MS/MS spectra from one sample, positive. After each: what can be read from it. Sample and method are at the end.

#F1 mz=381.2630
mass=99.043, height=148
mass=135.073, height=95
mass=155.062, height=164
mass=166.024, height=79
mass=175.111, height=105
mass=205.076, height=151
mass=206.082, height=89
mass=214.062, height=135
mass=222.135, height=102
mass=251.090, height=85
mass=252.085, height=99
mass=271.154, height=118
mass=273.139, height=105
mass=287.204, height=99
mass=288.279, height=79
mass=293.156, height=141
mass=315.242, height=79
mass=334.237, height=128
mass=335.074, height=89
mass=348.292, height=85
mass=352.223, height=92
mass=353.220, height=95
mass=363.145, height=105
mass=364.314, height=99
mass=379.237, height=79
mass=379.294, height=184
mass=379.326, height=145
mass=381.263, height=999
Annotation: Tentative composition C22H37O5+. Retention time: 5.1 min.

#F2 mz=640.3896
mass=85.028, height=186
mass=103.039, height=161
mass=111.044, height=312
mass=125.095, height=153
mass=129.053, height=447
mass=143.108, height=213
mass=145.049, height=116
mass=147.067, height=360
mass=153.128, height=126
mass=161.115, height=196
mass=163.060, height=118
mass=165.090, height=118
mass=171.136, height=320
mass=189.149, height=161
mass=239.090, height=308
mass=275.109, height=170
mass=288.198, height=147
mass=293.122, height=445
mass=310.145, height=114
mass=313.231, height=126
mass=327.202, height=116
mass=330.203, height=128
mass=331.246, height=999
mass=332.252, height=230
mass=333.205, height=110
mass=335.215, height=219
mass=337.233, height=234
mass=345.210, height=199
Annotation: Tentative composition C30H58NO13+. A better scan would help confirm this. (p = 0.88). Retention time: 5.4 min.
Peaks:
- 333.205 C20H29O4+
- 331.246 C18H35O5+
- 327.202 C14H31O8+
- 293.122 C12H21O8+
- 239.090 C12H15O5+
- 163.060 C6H11O5+
- 153.128 C10H17O+
- 145.049 C6H9O4+
- 111.044 C6H7O2+
- 103.039 C4H7O3+
- 85.028 C4H5O2+

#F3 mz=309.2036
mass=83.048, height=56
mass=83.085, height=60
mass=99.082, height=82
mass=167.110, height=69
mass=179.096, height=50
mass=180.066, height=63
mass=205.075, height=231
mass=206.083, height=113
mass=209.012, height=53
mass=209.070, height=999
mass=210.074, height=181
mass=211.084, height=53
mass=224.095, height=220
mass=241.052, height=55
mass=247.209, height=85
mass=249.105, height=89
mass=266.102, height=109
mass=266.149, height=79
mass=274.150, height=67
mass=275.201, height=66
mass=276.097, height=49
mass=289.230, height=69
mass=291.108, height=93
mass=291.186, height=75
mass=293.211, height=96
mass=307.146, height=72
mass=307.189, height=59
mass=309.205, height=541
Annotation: Tentative composition C16H30NaO4+. This ion alone may not settle the call. Much of the strong signal is not assigned to this ion. Retention time: 4.5 min.

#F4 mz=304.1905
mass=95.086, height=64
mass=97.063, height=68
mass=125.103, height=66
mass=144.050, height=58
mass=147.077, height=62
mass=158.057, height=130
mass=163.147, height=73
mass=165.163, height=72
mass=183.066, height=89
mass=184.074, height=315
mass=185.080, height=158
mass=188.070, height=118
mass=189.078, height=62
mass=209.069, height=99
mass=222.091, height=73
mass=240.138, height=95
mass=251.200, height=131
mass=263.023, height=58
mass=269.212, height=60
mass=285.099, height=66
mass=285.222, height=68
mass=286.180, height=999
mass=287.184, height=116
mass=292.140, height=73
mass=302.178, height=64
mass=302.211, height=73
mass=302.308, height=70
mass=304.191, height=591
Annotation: Precursor loses H2O to 286.180. Small ions: 165.163 C12H21+, 95.086 C7H11+. No confident formula. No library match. Retention time: 4.9 min.

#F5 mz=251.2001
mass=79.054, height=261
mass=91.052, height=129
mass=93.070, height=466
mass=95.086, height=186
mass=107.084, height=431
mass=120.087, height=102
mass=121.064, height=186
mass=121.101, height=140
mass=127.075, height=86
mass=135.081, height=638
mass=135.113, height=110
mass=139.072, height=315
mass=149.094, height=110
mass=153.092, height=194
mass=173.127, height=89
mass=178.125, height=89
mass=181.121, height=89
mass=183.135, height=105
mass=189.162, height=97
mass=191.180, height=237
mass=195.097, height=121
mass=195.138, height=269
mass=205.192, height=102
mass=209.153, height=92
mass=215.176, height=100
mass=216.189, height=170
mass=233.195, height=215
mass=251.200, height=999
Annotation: Composition C16H27O2+; not identified further. Retention time: 5.3 min.

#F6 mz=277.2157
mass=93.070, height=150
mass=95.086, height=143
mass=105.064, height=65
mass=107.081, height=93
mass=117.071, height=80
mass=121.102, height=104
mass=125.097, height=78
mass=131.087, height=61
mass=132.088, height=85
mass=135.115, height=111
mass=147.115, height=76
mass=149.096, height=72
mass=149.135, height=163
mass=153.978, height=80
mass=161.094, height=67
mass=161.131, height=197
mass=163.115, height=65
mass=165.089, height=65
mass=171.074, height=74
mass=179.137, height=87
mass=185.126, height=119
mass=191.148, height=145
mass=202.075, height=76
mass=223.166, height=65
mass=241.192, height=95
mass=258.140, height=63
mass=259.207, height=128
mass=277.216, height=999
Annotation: Composition C18H29O2+; not identified further. Retention time: 5.2 min.

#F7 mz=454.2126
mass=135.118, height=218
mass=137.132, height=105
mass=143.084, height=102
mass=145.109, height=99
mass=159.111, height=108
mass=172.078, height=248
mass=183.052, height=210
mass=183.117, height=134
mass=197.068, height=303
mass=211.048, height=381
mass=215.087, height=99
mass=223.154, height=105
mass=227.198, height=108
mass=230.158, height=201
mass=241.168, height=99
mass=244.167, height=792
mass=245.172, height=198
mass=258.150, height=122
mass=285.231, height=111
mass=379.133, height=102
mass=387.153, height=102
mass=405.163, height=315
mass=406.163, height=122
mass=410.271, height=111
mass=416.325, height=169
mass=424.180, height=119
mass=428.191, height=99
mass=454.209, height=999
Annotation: Small ions: 137.132 C10H17+. No confident formula. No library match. Retention time: 5.2 min.

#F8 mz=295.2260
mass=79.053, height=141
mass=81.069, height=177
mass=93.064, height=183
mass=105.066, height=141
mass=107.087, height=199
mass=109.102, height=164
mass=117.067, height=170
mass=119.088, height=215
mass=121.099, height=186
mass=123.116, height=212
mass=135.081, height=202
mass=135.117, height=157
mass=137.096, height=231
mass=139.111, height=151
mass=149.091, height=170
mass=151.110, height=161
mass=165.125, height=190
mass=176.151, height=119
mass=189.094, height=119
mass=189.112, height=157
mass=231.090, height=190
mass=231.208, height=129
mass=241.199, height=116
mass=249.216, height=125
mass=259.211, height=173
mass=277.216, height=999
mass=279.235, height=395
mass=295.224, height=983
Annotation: Precursor loses H2O to 277.216. Small ions: 137.096 C9H13O+, 135.117 C10H15+, 135.081 C9H11O+, 123.116 C9H15+, 81.069 C6H9+. No confident formula. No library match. Retention time: 5.1 min.

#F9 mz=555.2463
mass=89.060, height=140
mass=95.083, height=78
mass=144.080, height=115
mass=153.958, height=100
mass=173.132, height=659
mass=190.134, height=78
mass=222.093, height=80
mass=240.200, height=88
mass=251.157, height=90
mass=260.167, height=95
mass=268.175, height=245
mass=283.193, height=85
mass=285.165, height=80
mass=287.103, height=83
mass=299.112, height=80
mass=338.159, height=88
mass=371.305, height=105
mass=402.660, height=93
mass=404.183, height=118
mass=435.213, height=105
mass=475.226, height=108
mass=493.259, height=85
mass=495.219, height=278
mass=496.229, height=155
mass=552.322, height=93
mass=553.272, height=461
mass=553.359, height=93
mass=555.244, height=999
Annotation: Small ions: 173.132 C13H17+, 89.060 C4H9O2+. Often a marker: 89.060 (polyethylene glycol unit); isomers are possible. No confident formula. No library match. Retention time: 5.1 min.

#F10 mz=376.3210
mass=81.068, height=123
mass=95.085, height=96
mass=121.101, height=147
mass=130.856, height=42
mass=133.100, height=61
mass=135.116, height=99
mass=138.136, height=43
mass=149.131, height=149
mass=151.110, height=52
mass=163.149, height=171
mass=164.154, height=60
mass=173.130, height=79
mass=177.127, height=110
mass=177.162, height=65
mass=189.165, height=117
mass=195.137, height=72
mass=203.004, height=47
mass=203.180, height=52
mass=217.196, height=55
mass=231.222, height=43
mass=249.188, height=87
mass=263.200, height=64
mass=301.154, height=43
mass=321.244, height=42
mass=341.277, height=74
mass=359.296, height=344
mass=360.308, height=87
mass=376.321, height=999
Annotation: Composition C24H42NO2+; not identified further. Retention time: 4.8 min.

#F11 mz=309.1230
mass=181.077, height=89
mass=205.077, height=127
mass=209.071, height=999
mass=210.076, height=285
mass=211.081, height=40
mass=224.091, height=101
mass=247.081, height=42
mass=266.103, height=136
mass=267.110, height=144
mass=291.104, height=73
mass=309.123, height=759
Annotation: Tentative composition C18H17N2O3+. The call may need more than this one scan. (p = 0.66). Retention time: 4.5 min.
Peaks:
- 309.123 precursor
- 209.071 C13H9N2O+
Structure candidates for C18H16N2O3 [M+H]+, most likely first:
- O=C(O)C(Cc1ccccc1)N=Cc1c(O)[nH]c2ccccc12 (in silico), p=0.10
- other, p=0.90

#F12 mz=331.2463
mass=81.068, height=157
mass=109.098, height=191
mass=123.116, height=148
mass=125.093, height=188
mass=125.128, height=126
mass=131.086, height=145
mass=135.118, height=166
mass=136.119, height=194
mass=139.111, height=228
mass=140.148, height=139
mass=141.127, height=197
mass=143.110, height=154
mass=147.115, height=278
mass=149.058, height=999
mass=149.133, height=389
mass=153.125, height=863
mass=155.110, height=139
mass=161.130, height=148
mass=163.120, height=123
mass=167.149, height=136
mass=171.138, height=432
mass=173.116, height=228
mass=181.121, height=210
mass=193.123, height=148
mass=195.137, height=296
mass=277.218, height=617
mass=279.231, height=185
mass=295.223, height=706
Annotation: Small ions: 171.138 C10H19O2+, 149.133 C11H17+, 123.116 C9H15+. No confident formula. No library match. Retention time: 5.4 min.

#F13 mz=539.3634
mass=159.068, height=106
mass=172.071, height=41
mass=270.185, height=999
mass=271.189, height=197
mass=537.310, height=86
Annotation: Tentative composition C36H47N2O2+. Likely class: Piperidines. (p = 0.74). Retention time: 4.8 min.
Peaks:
- 270.185 C18H24NO+
- 159.068 C10H9NO+•

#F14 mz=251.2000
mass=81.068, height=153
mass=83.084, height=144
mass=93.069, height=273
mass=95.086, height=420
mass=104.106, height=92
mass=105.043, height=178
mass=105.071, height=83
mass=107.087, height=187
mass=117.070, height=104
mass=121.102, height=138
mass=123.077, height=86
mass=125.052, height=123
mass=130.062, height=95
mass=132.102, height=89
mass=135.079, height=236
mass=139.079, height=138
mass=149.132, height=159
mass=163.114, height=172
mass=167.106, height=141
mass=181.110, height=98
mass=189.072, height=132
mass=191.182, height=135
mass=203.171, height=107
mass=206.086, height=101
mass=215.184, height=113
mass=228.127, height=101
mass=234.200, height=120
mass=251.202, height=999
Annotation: Small ions: 149.132 C11H17+, 95.086 C7H11+. No confident formula. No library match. Retention time: 4.5 min.

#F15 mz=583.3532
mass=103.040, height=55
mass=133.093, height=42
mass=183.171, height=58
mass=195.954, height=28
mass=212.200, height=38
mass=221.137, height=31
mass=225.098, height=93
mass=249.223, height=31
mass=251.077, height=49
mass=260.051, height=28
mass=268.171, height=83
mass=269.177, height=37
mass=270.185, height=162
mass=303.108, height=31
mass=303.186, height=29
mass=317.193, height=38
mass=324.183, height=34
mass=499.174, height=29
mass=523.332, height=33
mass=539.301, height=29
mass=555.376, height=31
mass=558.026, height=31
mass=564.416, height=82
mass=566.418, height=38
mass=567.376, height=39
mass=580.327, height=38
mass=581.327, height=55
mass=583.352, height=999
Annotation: Precursor loses C2H4O2 to 523.332. No confident formula. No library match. Retention time: 5.2 min.

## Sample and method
Organism or sample type: Homo sapiens
MS platform: maXis
Study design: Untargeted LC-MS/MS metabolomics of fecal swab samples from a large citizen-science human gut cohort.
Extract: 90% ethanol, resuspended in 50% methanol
Material: feces
Study: AmericanGut3K dataset
